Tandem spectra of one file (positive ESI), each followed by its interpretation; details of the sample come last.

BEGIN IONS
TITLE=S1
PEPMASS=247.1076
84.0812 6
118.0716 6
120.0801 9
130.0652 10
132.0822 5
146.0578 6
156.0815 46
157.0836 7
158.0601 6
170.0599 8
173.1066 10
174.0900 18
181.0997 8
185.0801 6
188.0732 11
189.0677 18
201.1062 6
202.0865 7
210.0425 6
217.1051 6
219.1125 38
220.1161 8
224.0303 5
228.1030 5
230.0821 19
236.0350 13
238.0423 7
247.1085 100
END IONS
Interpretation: Composition C13H15N2O3+; not identified further. Retention 119 s.

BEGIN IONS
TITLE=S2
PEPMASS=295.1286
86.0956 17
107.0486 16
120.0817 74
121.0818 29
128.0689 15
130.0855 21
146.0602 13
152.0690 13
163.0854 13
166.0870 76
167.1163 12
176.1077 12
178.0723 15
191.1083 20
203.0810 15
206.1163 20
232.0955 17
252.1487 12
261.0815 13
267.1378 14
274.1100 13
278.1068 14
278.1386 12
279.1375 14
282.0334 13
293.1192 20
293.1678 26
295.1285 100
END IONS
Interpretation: Ion C14H19N2O5+, likely [M+H]+ of C14H18N2O5; structure open. Retention 119 s.

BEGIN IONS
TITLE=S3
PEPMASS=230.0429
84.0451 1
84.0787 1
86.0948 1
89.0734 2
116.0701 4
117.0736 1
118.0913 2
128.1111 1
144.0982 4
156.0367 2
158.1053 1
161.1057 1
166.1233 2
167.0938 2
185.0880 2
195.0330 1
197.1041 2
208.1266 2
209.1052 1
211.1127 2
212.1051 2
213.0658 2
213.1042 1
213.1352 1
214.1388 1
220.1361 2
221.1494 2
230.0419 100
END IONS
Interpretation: Ion formula probably C10H9NNaO4+. Another ion of the same compound would help confirm this. Retention 120 s.

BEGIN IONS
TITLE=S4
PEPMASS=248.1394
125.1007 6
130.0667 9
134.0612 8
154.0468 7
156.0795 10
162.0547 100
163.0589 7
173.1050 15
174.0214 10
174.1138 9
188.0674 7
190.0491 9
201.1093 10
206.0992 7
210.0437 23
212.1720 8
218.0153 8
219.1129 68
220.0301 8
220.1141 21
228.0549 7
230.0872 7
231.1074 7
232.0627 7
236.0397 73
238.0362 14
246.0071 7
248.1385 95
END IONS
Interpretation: Ion C13H18N3O2+, likely [M+H]+ of C13H17N3O2; structure open. Retention 122 s.
Fragment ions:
  248.1385 C13H18N3O2+ (precursor)
  219.1129 C12H15N2O2+ loss of CH3N
  162.0547 C9H8NO2+ loss of C4H10N2

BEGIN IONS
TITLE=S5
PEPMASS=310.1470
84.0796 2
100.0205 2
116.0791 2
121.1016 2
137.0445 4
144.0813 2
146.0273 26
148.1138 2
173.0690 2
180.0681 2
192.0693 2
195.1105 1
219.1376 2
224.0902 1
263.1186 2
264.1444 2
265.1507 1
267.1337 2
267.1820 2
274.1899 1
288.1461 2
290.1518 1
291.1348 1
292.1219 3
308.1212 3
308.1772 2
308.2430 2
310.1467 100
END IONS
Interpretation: Ion formula probably C16H24NO3S+. Retention 123 s.
Fragment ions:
  310.1467 C16H24NO3S+ (precursor)
  219.1376 C14H19O2+ loss of C2H5NOS
  192.0693 C7H14NO3S+
  180.0681 C6H14NO3S+
  146.0273 C5H8NO2S+
  144.0813 C10H10N+
  121.1016 C9H13+

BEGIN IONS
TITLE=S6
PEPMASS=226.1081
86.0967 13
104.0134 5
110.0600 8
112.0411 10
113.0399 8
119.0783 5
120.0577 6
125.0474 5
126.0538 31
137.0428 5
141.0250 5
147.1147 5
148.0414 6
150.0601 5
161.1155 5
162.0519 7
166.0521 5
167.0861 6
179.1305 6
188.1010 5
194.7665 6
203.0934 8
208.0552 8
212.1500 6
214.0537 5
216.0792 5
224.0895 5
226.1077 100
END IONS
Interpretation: Ion formula probably C11H16NO4+. A better scan would help confirm this. Retention 126 s.

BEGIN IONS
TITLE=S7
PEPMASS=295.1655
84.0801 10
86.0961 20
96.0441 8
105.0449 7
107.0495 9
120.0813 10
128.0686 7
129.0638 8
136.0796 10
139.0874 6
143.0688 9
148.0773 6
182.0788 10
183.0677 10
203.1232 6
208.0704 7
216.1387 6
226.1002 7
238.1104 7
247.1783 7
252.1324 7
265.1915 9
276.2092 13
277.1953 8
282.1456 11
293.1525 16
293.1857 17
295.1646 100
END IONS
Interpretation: Composition C15H23N2O4+; not identified further. A better scan would help confirm this. Retention 127 s.

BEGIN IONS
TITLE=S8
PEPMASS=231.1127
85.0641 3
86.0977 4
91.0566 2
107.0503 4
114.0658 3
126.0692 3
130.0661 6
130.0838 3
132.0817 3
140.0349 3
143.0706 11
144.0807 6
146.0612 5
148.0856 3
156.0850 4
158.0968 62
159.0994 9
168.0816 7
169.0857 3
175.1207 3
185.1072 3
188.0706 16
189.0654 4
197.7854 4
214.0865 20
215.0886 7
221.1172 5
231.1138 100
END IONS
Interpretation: Tentatively Tetrahydroharman-3-carboxylic acid, CC1NC(C(=O)O)Cc2c1[nH]c1ccccc21 (C13H14N2O2, [M+H]+). A better scan would help confirm this. Retention 127 s.
Fragment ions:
  231.1138 C13H15N2O2+ (precursor)
  214.0865 C13H12NO2+ loss of NH3
  189.0654 C10H9N2O2+ loss of C3H6
  188.0706 C11H10NO2+ loss of C2H5N
  185.1072 C12H13N2+ loss of CH2O2
  168.0816 C12H10N+ loss of CH5NO2
  158.0968 C11H12N+ loss of C2H3NO2
  144.0807 C10H10N+ loss of C3H5NO2
  132.0817 C9H10N+ loss of C4H5NO2
  130.0661 C9H8N+
  85.0641 C5H9O+
Ranked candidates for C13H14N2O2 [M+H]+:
  Tetrahydroharman-3-carboxylic acid, CC1NC(C(=O)O)Cc2c1[nH]c1ccccc21, p=0.70
  something else, p=0.30

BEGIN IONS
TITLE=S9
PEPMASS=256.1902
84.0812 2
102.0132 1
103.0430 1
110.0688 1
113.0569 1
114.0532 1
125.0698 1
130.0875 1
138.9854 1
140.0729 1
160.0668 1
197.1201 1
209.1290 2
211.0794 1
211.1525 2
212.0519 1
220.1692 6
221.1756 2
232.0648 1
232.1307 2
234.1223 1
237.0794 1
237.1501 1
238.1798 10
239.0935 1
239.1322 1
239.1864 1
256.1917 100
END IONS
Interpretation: Ion formula probably C14H26NO3+. Retention 128 s.

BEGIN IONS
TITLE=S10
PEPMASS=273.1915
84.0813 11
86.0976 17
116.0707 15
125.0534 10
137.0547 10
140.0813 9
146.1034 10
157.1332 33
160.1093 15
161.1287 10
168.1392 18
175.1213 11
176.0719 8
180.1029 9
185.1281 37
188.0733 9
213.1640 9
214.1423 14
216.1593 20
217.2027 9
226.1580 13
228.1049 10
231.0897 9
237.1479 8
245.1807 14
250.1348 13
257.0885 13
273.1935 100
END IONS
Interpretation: Ion C12H25N4O3+, likely [M+H]+ of C12H24N4O3; structure open. Class: Carboxylic acids and derivatives. A better scan would help confirm this. Retention 130 s.
Fragment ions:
  273.1935 C12H25N4O3+ (precursor)
  237.1479 C12H19N3O2+•
  217.2027 C10H25N4O+ loss of C2O2
  216.1593 C11H22NO3+ loss of CH3N3
  185.1281 C9H17N2O2+ loss of C3H8N2O
  180.1029 C10H14NO2+ loss of C2H11N3O
  168.1392 C10H18NO+
  161.1287 C7H17N2O2+
  157.1332 C8H17N2O+
  140.0813 C6H10N3O+
  116.0707 C5H10NO2+
  84.0813 C5H10N+
Ranked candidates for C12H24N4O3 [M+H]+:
  CCC(C)C(NC(=O)CCCCNC(=N)N)C(=O)O (in silico), p=0.10
  CC(C)CC(NC(=O)CCCCNC(=N)N)C(=O)O (in silico), p=0.06
  something else, p=0.84

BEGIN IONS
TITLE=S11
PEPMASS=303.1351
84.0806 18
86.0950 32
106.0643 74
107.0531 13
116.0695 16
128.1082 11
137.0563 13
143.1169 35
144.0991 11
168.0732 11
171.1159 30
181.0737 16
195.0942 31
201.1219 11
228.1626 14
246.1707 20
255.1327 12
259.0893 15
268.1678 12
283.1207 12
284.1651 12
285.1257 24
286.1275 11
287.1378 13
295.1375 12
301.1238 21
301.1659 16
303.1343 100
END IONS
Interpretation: Precursor loses H2O to 285.1257, CH4S to 255.1327. Fragments with one fitting formula: 84.0806 C5H10N+. Possible markers: 84.0806 (lysine or pipecolate immonium). Retention 131 s.

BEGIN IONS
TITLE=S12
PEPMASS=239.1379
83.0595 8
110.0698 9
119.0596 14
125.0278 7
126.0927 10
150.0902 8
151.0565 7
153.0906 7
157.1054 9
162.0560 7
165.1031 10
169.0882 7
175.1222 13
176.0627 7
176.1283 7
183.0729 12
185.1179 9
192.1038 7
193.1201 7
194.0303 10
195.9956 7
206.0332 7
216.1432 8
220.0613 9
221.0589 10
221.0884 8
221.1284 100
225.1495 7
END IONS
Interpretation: Precursor loses H2O to 221.1284, CH2O2 + H2O to 175.1222. Tentative formulas, best first: C12H19N2O3+ (19% of fragment height). If right, neutral C12H18N2O3, [M+H]+. Assuming C12H19N2O3+: fragments: 221.1284 C12H17N2O2+, 185.1179 C10H17O3+, 175.1222 C11H15N2+, 165.1031 C9H13N2O+, 153.0906 C9H13O2+, 119.0596 C7H7N2+, 83.0595 C4H7N2+. Retention 131 s.

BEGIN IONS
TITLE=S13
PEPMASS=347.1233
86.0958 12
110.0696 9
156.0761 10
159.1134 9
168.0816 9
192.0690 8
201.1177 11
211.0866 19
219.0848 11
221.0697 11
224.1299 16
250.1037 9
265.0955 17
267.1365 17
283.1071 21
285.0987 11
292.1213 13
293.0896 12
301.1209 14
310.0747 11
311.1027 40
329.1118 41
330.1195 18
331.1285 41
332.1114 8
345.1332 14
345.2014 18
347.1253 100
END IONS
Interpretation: Composition C17H19N2O6+; not identified further. Retention 133 s.

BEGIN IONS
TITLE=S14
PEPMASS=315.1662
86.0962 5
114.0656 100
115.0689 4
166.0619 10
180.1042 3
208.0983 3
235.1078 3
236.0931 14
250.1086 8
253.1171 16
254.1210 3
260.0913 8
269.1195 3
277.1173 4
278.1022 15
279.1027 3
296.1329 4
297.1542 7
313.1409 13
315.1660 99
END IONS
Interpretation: Fragments with one fitting formula: 114.0656 C4H8N3O+, 86.0962 C5H12N+. Tentative formulas, best first: C13H23N4O5+ (30% of fragment height). Retention 134 s.

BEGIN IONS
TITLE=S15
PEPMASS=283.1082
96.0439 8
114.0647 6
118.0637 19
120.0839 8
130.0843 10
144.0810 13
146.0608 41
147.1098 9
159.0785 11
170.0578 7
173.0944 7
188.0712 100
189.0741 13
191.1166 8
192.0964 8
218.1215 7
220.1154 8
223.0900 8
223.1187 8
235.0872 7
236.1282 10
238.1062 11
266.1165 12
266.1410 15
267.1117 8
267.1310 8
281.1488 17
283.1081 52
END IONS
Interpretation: Ion formula probably C16H15N2O3+. Retention 134 s.
Fragment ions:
  283.1081 C16H15N2O3+ (precursor)
  235.0872 C15H11N2O+ loss of CH4O2
  188.0712 C11H10NO2+ loss of C5H5NO
  146.0608 C9H8NO+
  144.0810 C10H10N+
  96.0439 C5H6NO+

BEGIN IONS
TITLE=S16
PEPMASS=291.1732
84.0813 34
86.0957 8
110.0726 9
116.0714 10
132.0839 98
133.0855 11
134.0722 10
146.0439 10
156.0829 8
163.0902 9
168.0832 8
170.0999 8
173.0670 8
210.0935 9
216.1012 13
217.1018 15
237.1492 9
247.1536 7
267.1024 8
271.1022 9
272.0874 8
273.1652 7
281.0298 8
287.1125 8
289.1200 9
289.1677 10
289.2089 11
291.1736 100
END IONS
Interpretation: Ion C13H27N2O3S+, likely [M+H]+ of C13H26N2O3S; structure open. Retention 134 s.
Fragment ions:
  291.1736 C13H27N2O3S+ (precursor)
  170.0999 C9H16NS+
  163.0902 C6H15N2OS+
  132.0839 C6H14NS+
  116.0714 C5H10NO2+
  86.0957 C5H12N+
  84.0813 C5H10N+

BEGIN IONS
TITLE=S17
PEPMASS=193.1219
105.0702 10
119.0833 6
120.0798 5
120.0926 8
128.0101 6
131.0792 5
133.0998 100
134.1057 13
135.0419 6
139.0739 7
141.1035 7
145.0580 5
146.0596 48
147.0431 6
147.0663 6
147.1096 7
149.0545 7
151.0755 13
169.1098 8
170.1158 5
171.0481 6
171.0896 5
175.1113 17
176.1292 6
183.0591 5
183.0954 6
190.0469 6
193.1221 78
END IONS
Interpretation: Composition C12H17O2+; not identified further. Retention 136 s.

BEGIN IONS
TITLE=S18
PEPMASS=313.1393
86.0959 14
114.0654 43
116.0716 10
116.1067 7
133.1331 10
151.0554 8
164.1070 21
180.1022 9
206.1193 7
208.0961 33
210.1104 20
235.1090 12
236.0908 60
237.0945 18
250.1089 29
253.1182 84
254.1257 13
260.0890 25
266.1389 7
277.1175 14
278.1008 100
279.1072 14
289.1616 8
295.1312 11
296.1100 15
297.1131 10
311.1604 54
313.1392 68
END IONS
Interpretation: Ion formula probably C14H21N2O6+. A better scan would help confirm this. Retention 137 s.

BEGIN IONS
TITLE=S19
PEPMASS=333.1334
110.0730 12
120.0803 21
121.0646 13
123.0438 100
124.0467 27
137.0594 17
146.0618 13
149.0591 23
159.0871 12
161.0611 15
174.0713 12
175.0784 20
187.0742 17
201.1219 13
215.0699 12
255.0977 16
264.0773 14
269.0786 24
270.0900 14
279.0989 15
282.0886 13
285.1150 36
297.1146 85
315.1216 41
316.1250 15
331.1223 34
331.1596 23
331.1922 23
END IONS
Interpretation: Fragments with one fitting formula: 121.0646 C8H9O+, 120.0803 C8H10N+. Possible markers: 120.0803 (phenylalanine immonium). Retention 137 s.

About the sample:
Species: Mus musculus
Acquired on: maXis
Run details: antibiotics: none; health: no IgA; extract: ethanol-water (9:1); strain: FVB; material: feces; time: 4 months; treatment: normal chow diet; method: reverse phase C18, ESI positive, maXis Impact HD
Dataset: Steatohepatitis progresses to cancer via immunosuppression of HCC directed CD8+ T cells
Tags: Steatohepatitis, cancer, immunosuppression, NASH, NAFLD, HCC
